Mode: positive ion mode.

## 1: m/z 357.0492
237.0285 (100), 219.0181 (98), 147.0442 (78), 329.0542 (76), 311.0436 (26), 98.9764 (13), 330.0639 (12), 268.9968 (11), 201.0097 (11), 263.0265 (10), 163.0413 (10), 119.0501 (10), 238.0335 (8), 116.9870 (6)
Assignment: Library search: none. No formula scored well. Precursor loses CO to 329.0542, CH2O2 to 311.0436. Retention 1.2 min.

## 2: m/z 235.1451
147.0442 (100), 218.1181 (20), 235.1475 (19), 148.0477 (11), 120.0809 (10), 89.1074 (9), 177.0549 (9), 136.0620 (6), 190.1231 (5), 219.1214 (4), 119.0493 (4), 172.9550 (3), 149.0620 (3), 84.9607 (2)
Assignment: [M+H]+ of C13H18N2O2, probably Coumaroyl putrescin, NCCCCNC(=O)C=Cc1ccc(O)cc1. Likely class: Cinnamic acids and derivatives. Retention 1.4 min.
Annotated peaks: 89.1074 C4H13N2+ from *NCCCCN; 120.0809 C8H10N+; 147.0442 C9H7O2+ coumaroyl acylium; 190.1231 C12H16NO+ (CH3NO lost); 218.1181 C13H16NO2+ (NH3 lost)
Ranked candidates for C13H18N2O2 [M+H]+: Coumaroyl putrescin, NCCCCNC(=O)C=Cc1ccc(O)cc1 (0.76); other (0.24)

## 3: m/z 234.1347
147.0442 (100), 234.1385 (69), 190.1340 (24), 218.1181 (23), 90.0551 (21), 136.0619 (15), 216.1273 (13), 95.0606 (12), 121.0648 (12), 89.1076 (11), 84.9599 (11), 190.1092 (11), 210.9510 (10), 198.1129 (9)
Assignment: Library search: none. No formula scored well. By mass alone: 136.0619 C5H6N5+, 95.0606 C5H7N2+, 90.0551 C3H8NO2+, 89.1076 C4H13N2+. Possible markers: 136.0619 (protonated adenine). Retention 1.3 min.

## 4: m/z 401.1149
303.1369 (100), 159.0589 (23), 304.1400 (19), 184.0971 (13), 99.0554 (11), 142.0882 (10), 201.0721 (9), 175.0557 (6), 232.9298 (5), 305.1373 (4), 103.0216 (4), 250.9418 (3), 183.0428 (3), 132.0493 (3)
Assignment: Tentatively S-acetylphosphopantotheine, CC(=O)SCCNC(=O)CCNC(=O)C(O)C(C)(C)COP(=O)(O)O (C13H25N2O8PS, [M+H]+). Retention 1.4 min.
Annotated peaks: 99.0554 C4H7N2O+; 103.0216 C4H7OS+; 159.0589 C6H11N2OS+; 184.0971 C9H14NO3+; 303.1369 C13H23N2O4S+ (H3PO4 lost)
Ranked candidates for C13H25N2O8PS [M+H]+: S-acetylphosphopantotheine, CC(=O)SCCNC(=O)CCNC(=O)C(O)C(C)(C)COP(=O)(O)O (0.69); other (0.31)

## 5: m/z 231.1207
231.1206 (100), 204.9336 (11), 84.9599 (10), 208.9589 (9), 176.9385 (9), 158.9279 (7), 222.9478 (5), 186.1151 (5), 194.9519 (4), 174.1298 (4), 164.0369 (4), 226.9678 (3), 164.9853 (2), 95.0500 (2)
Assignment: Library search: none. No formula scored well. Retention 1.3 min.

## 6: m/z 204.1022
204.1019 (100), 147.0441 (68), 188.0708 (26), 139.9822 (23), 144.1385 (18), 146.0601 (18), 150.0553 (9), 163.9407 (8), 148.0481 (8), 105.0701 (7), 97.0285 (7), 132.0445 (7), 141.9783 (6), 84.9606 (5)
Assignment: [M+H]+ of C12H13NO2; a weak lead is N-cyclopropyl-3-(4-hydroxyphenyl)prop-2-enamide, O=C(C=Cc1ccc(O)cc1)NC1CC1 or something close to it. Retention 1.2 min.
Annotated peaks: 97.0285 C5H5O2+; 105.0701 C8H9+ (C4H5NO2 lost); 132.0445 C8H6NO+ (C4H8O lost); 146.0601 C9H8NO+ (C3H6O lost); 147.0441 C9H7O2+ (C3H7N lost); 150.0553 C8H8NO2+ (C4H6 lost); 188.0708 C11H10NO2+ (CH4 lost); 204.1019 C12H14NO2+ (precursor)
Ranked candidates: N-cyclopropyl-3-(4-hydroxyphenyl)prop-2-enamide, O=C(C=Cc1ccc(O)cc1)NC1CC1 as [M+H]+ (0.41); CC(CO)NC(=O)C=Cc1ccc(O)cc1 as [M+H-H2O]+ (0.04); 3-(4-hydroxyphenyl)-N-[(2R)-2-hydroxypropyl]prop-2-enamide, CC(O)CNC(=O)C=Cc1ccc(O)cc1 as [M+H-H2O]+ (0.03); other (0.52)

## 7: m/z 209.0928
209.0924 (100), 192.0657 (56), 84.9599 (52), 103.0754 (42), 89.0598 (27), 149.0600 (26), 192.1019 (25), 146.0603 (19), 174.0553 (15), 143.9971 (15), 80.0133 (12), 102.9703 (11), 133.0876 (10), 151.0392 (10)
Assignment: Likely formula C10H12N2O3 ([M+H]+, ion C10H13N2O3+). Retention 1.4 min.
Annotated peaks: 80.0133 C4H2NO+; 89.0598 C4H9O2+; 146.0603 C9H8NO+ (CH5NO2 lost); 149.0600 C9H9O2+ (CH4N2O lost); 151.0392 C8H7O3+ (C2H6N2 lost); 174.0553 C10H8NO2+ (H2O + NH3 lost); 192.0657 C10H10NO3+ (NH3 lost); 209.0924 C10H13N2O3+ (precursor)

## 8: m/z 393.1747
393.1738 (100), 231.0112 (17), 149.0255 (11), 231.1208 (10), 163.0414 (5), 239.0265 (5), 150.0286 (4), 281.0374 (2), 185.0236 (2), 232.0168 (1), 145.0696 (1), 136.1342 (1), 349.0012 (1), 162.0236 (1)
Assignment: Best ion formula, uncertain: C15H30NaO10+. A better scan would help confirm this. Retention 1.2 min.

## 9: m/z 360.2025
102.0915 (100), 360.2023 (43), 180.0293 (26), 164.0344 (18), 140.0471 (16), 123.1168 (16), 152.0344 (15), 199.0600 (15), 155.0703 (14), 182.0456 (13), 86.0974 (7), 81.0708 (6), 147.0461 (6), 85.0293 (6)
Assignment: Likely formula C17H29NO7 ([M+H]+, ion C17H30NO7+). A better scan would help confirm this. Retention 1.4 min.
Annotated peaks: 81.0708 C6H9+; 85.0293 C4H5O2+; 86.0974 C5H12N+; 102.0915 C5H12NO+; 123.1168 C9H15+; 140.0471 C7H8O3+•; 152.0344 C7H6NO3+; 155.0703 C8H11O3+; 164.0344 C8H6NO3+; 180.0293 C8H6NO4+; 182.0456 C8H8NO4+; 199.0600 C9H11O5+; 360.2023 C17H30NO7+ (precursor)
Ranked candidates for C17H29NO7 [M+H]+: CC1(C)CC(OC(=O)CC(CC(=O)O)C(=O)O)CC(C)(C)N1CCO (in silico) (0.11); other (0.89)

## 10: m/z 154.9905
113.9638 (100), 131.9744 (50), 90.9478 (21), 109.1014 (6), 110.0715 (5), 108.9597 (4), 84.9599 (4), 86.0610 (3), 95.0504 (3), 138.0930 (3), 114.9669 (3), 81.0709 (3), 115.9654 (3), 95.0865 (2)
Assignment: Probably not a sample metabolite as such: iron adduct ion, FeC4H7N2O+. Retention 1.3 min.

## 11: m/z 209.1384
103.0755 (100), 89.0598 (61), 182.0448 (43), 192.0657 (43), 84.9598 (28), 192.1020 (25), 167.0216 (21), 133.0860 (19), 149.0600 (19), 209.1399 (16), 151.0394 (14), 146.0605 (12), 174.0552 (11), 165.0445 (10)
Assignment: Tentatively COCCOCCOCCOCCO (C9H20O5, [M+H]+). Retention 1.2 min.

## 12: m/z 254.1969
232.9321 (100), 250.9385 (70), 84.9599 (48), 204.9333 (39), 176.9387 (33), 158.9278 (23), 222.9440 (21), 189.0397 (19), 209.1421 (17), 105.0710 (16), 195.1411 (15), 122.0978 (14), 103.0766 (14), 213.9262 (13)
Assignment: Best ion formula, uncertain: C11H28NO5+. A better scan would help confirm this. Some main peaks are unassigned, so the spectrum may be mixed. Retention 1.3 min.

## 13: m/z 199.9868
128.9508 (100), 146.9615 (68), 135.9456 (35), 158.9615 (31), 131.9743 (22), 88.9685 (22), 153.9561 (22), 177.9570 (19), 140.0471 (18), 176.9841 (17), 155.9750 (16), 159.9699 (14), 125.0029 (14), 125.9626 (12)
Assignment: Reads as inorganic or metal-containing ion. Retention 1.3 min.

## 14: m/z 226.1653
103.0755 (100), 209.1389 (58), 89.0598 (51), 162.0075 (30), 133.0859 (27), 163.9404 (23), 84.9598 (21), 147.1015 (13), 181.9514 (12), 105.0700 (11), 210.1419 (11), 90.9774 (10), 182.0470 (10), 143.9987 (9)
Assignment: Tentatively COCCOCCOCCOCCO (C9H20O5, [M+NH4]+). Likely class: Organooxygen compounds. Retention 1.3 min.
Annotated peaks: 89.0598 C4H9O2+; 103.0755 C5H11O2+; 105.0700 C8H9+; 147.1015 C7H15O3+ (C2H9NO2 lost); 209.1389 C9H21O5+ (NH3 lost)
Ranked candidates for C9H20O5 [M+NH4]+: COCCOCCOCCOCCO (0.62); other (0.38)

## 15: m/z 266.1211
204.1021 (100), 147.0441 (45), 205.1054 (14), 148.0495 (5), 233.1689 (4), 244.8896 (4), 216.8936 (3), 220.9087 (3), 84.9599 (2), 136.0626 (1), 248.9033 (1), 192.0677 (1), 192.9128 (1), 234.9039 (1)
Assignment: Likely formula C14H20NO2S ([M]+, ion C14H20NO2S+). Retention 1.3 min.
Annotated peaks: 147.0441 C9H7O2+; 204.1021 C12H14NO2+ (C2H6S lost)
Ranked candidates for C14H20NO2S [M]+: C[S+](C)CCCNC(=O)C=Cc1ccc(O)cc1 (in silico) (0.24); other (0.76)

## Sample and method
Species: Zea mays
MS platform: Q-Exactive
Preparation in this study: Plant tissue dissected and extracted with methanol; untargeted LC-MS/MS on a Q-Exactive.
Material: corn plant tissue
Treatment: untreated control
Extract: methanol
Project: Corn-Bacillus Interaction V
Keywords: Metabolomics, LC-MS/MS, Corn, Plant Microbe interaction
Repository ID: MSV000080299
